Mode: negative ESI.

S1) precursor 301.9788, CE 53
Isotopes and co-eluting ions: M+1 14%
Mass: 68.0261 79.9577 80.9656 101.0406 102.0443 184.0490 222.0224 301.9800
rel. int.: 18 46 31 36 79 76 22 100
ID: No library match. Formula: undetermined. Mass differences fit SO3 to 222.0224. It comes off at 138 s.

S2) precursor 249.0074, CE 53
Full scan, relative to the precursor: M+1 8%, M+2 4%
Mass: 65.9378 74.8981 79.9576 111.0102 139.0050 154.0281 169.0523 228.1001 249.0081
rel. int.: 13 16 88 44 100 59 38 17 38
label: - - - - - [C7H6O4-•] - - [C8H9O7S- precursor]
ID: Ion formula probably C8H9O7S-. This ion alone may not settle the call. (p = 0.71). It comes off at 151 s.

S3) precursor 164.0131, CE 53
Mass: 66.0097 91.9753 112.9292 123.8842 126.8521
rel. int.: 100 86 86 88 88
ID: Reads as inorganic or metal-containing ion. (p = 0.65) The spectrum may be mixed. It comes off at 184 s.

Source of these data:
Sample origin: Rattus norvegicus
MS platform: Thermo Q Exactive Orbitrap
Run details: material: serum; treatment: vehicle (saline); health: chronic social isolation (depression model); time: 3 weeks treatment; chromatography: HILIC; SeQuant ZIC-HILIC (150 x 2.1mm,5um)
Title: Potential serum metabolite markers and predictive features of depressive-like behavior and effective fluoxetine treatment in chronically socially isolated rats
